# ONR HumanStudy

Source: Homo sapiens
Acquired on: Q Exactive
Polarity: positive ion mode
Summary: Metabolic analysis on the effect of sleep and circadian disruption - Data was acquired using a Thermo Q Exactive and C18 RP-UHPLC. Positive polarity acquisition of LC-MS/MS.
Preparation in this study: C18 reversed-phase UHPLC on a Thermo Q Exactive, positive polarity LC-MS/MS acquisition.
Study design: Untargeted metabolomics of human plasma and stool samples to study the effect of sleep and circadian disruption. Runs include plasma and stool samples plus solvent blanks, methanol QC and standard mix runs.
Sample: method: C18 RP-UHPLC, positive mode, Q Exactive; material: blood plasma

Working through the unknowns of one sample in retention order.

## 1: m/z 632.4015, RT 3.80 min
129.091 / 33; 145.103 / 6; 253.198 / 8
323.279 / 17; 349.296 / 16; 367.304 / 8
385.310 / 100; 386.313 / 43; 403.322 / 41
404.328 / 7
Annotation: Ion formula C32H58NO11+; adduct and structure open. This ion alone may not settle the call.

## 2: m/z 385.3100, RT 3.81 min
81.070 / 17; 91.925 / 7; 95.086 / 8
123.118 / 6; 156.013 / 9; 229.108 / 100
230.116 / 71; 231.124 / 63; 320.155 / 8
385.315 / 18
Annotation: Ion formula probably C26H41O2+. May be an in-source fragment. Much of the strong signal is not assigned to this ion.

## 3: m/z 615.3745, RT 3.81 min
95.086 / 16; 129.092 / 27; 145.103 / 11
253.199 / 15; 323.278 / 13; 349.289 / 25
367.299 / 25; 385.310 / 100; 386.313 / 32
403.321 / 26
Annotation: Ion formula C32H55O11+; adduct and structure open. This scan alone may not settle the call.

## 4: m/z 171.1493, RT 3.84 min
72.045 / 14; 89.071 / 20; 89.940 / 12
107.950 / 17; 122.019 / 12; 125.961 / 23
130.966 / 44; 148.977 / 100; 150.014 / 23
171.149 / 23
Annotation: Ion formula probably C9H19N2O+. Much of the strong signal is not assigned to this ion.

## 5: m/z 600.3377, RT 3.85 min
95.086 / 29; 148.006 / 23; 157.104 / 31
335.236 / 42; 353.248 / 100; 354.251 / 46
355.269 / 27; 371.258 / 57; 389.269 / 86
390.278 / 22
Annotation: Ion formula C30H50NO11+; adduct and structure open.
Peak formulas, by exact mass: 390.278: C27H36NO+ | 389.269: C24H37O4+ | 371.258: C24H35O3+ | 95.086: C7H11+

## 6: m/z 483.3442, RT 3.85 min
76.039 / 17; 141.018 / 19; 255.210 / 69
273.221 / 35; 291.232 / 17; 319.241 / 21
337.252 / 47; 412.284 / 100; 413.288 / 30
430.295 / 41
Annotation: Likely glycocholic acid, CC(CCC(=O)NCC(=O)O)C1CCC2C3C(O)CC4CC(O)CCC4(C)C3CC(O)C12C or a close isomer (C26H43NO6, [M+NH4]+).
Peak formulas, by exact mass: 430.295: C26H40NO4+ loss of 2 H2O + NH3 | 412.284: C26H38NO3+ loss of H9NO3 | 337.252: C24H33O+ loss of C2H14N2O5 | 319.241: C24H31+ loss of C2H16N2O6 | 291.232: C19H31O2+ loss of C7H16N2O4 | 273.221: C19H29O+ | 255.210: C19H27+ | 141.018: C6H5O4+ | 76.039: C2H6NO2+
Ranked candidates for C26H43NO6 [M+NH4]+: CC(C(O)CC(=O)NCC(=O)O)C1CCC2C3C(O)CC4CC(O)CCC4(C)C3CCC12C (in silico): 0.07 | CC(CCC(=O)NCC(=O)O)C1CCC2C3(O)CCC4CC(O)CCC4(C)C3CC(O)C12C: 0.05 | glycocholic acid, CC(CCC(=O)NCC(=O)O)C1CCC2C3C(O)CC4CC(O)CCC4(C)C3CC(O)C12C: 0.05 | none of these: 0.83

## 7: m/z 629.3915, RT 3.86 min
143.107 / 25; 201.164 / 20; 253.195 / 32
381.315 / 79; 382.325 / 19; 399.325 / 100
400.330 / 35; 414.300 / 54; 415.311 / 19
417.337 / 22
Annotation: Likely formula C33H56O11 ([M+H]+, ion C33H57O11+). Likely class: Steroids and steroid derivatives. This scan alone may not settle the call.
Peak formulas, by exact mass: 417.337: C27H45O3+ | 399.325: C27H43O2+ | 253.195: C19H25+ | 201.164: C15H21+ | 143.107: C8H15O2+

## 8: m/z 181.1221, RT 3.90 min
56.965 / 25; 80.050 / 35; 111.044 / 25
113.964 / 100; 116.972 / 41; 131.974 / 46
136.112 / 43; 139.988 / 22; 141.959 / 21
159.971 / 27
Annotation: Likely formula C11H16O2 ([M+H]+, ion C11H17O2+). Much of the strong signal is not assigned to this ion.

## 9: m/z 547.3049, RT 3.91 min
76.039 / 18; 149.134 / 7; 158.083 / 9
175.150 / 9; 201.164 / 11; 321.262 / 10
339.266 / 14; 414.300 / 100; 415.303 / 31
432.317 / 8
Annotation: [M+NH4]+ of C26H43NO8S; a weak lead is CC(CCC(=O)NCC(=O)O)C1CCC2C3C(O)CC4CC(OS(=O)(=O)O)CCC4(C)C3CCC12C or something close to it.
Peak formulas, by exact mass: 432.317: C23H46NO4S+ loss of C3HNO4 | 414.300: C23H44NO3S+ loss of C3H3NO5 | 201.164: C15H21+ | 175.150: C10H23S+ | 76.039: C2H6NO2+
Ranked candidates for C26H43NO8S [M+NH4]+: CC(CCC(=O)NCC(=O)O)C1CCC2C3C(O)CC4CC(OS(=O)(=O)O)CCC4(C)C3CCC12C: 0.21 | glycodeoxycholic acid 3-sulfate, CC(CCC(=O)NCC(=O)O)C1CCC2C3CCC4CC(OS(=O)(=O)O)CCC4(C)C3CC(O)C12C: 0.05 | glycochenodeoxycholic acid 7-sulfate, CC(CCC(=O)NCC(=O)O)C1CCC2C3C(OS(=O)(=O)O)CC4CC(O)CCC4(C)C3CCC12C: 0.03 | none of these: 0.71

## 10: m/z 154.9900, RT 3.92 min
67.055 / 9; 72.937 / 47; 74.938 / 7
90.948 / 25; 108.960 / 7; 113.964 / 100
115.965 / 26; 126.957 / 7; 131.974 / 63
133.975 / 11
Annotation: Likely inorganic or metal-containing ion.

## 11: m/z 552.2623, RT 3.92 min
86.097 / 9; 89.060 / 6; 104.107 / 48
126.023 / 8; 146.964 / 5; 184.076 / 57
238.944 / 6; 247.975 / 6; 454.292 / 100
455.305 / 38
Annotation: Low-mass fragments fit 104.107 C5H14NO+, 89.060 C4H9O2+, 86.097 C5H12N+.

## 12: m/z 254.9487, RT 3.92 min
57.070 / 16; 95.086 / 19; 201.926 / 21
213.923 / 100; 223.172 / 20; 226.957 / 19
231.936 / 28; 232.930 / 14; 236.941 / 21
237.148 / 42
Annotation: Likely inorganic or metal-containing ion.

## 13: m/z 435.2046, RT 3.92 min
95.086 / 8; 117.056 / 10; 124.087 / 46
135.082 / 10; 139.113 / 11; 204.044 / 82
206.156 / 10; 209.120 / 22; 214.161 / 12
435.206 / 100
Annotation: Low-mass fragments fit 139.113 C9H15O+, 135.082 C9H11O+, 95.086 C7H11+.

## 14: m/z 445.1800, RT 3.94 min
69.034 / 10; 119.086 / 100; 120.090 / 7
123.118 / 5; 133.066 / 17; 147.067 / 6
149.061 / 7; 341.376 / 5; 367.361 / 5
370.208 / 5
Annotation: Low-mass fragments fit 123.118 C9H15+, 119.086 C9H11+.

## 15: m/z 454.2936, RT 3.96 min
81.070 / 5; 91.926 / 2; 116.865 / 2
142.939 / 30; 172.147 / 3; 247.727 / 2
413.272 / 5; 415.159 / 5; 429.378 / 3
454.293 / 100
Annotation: Ion formula C26H41NNaO4+; adduct and structure open. This ion alone may not settle the call.

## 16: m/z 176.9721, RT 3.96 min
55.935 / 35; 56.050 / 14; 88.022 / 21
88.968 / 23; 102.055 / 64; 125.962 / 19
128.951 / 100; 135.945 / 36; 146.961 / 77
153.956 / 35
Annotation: Likely inorganic or metal-containing ion.

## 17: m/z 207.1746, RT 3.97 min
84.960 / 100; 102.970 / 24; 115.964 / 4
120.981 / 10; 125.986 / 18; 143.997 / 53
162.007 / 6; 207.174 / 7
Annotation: Ion formula probably C14H23O+. This scan alone may not settle the call. Much of the strong signal is not assigned to this ion.

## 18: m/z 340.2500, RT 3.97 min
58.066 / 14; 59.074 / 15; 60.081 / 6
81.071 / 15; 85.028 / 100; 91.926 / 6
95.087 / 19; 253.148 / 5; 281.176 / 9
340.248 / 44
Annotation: Likely formula C19H33NO4 ([M+H]+, ion C19H34NO4+). Likely class: Fatty Acyls.
Peak formulas, by exact mass: 340.248: C19H34NO4+ precursor | 281.176: C16H25O4+ loss of C3H9N | 95.087: C7H11+ | 85.028: C4H5O2+ | 81.071: C6H9+ | 60.081: C3H10N+ | 58.066: C3H8N+

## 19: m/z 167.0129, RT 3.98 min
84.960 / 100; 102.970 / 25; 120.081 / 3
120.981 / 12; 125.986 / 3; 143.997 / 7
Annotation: Likely inorganic or metal-containing ion.

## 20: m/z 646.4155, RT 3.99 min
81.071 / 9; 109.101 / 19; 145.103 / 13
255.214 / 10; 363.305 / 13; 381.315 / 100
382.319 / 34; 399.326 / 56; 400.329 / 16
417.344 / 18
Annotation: Ion formula C33H60NO11+; adduct and structure open. This scan alone may not settle the call.

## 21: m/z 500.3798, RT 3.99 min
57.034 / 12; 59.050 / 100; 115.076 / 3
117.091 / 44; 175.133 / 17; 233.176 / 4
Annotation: [M+NH4]+ of C24H50O9, probably PPG (8), CC(O)COC(C)COC(C)COC(C)COC(C)COC(C)COC(C)COC(C)CO.
Peak formulas, by exact mass: 175.133: C9H19O3+ | 117.091: C6H13O2+ | 59.050: C3H7O+ | 57.034: C3H5O+
Ranked candidates for C24H50O9 [M+NH4]+: PPG (8), CC(O)COC(C)COC(C)COC(C)COC(C)COC(C)COC(C)COC(C)CO: 0.72 | CC(O)COC(C)COC(C)COC(C)COCC(C)OCC(C)OCC(C)OCC(C)O: 0.06 | none of these: 0.22

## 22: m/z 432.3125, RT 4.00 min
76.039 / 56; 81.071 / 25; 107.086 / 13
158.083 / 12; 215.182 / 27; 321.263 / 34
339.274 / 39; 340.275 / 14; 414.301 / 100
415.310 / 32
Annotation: [M+H-H2O]+ of C26H43NO5, probably glycodeoxycholic acid, CC(CCC(=O)NCC(=O)O)C1CCC2C3CCC4CC(O)CCC4(C)C3CC(O)C12C.
Peak formulas, by exact mass: 414.301: C26H40NO3+ loss of H2O | 107.086: C8H11+ | 81.071: C6H9+ | 76.039: C2H6NO2+
Ranked candidates for C26H43NO5 [M+H-H2O]+: glycodeoxycholic acid, CC(CCC(=O)NCC(=O)O)C1CCC2C3CCC4CC(O)CCC4(C)C3CC(O)C12C: 0.81 | Glycoursodeoxycholic acid, CC(CCC(=O)NCC(=O)O)C1CCC2C3C(O)CC4CC(O)CCC4(C)C3CCC12C: 0.07 | none of these: 0.12

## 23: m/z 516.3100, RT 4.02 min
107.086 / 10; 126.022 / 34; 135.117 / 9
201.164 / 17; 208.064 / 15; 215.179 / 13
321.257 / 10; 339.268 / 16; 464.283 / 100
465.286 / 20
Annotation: Ion formula probably C24H48NNaO7P+. This ion alone may not settle the call.

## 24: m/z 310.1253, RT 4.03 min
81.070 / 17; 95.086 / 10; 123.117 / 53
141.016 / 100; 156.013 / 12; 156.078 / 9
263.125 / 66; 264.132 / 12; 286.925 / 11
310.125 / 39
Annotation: Ion formula probably C13H21NNaO6+.
Peak formulas, by exact mass: 310.125: C13H21NNaO6+ precursor | 156.078: C9H11NNa+ loss of C4H10O6 | 141.016: C4H6NaO4+ loss of C9H15NO2 | 123.117: C9H15+ loss of C4H6NNaO6 | 95.086: C7H11+ | 81.070: C6H9+

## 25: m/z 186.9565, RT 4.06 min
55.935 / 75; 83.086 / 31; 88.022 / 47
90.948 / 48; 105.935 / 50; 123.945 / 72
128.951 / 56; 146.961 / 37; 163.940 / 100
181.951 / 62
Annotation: Likely inorganic or metal-containing ion.

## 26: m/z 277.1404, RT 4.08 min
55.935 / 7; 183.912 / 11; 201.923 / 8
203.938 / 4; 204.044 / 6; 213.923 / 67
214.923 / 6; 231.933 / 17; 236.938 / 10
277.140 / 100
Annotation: Ion formula probably C14H22NaO4+. This ion alone may not settle the call.

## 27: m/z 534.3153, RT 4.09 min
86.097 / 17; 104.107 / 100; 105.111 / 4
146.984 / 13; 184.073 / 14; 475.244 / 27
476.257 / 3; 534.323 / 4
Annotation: Tentatively the lipid LPC 16:0;O (C24H50NO8P, [M+Na]+).
Peak formulas, by exact mass: 475.244: C21H41NaO8P+ loss of C3H9N | 146.984: C4H4O4P+ | 104.107: C5H14NO+ | 86.097: C5H12N+

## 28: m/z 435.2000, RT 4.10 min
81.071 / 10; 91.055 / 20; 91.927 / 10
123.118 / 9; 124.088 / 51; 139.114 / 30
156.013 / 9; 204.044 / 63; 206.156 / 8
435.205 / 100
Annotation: Low-mass fragments fit 123.118 C9H15+, 91.055 C7H7+, 81.071 C6H9+.

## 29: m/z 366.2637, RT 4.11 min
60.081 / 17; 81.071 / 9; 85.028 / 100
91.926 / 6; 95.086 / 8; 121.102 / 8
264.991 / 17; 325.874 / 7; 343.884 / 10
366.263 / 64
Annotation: Likely the lipid CAR 14:3 (C21H35NO4, [M+H]+).
Peak formulas, by exact mass: 366.263: C21H36NO4+ precursor | 121.102: C9H13+ | 95.086: C7H11+ | 85.028: C4H5O2+ | 81.071: C6H9+ | 60.081: C3H10N+

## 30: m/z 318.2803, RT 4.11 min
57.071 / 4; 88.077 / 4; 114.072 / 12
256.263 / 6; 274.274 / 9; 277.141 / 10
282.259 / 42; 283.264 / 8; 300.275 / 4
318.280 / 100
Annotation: Losses from the precursor: 2 H2O to 282.259. Low-mass fragments fit 88.077 C4H10NO+, 57.071 C4H9+.
